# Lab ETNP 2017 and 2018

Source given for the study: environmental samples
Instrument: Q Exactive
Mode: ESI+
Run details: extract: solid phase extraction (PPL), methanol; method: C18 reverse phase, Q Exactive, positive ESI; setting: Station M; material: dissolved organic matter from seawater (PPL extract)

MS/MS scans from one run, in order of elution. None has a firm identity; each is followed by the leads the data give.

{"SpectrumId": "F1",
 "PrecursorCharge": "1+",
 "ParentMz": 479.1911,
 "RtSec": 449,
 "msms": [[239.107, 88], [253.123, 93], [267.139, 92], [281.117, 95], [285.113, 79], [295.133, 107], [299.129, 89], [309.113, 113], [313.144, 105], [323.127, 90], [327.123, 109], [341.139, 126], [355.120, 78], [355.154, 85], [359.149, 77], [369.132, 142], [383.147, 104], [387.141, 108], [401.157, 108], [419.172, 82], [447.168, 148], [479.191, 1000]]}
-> Ion C24H31O10+, likely [M+H]+ of C24H30O10; structure open. Confidence 0.83.

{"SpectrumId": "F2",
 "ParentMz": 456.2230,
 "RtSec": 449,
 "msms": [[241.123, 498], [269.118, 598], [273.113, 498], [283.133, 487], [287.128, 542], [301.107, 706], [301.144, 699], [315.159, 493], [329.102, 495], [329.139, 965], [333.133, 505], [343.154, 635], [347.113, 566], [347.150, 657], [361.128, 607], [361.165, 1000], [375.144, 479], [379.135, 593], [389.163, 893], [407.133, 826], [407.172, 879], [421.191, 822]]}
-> The ion is C22H34NO9+.

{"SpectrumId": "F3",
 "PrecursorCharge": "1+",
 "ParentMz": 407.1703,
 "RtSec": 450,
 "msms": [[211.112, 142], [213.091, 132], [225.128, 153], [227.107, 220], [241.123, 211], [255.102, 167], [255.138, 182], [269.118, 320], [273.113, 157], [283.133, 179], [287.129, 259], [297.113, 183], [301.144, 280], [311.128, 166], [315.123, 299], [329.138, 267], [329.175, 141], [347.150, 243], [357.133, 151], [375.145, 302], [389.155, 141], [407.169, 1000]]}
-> Tentatively Ailantinol A, COC(=O)C(C)C1CC(=O)OC2CC3C(C)=CC(=O)C(O)C3(C)C3C(=O)OCC213 or a related isomer (C21H26O8, [M+H]+). Confidence 0.50.
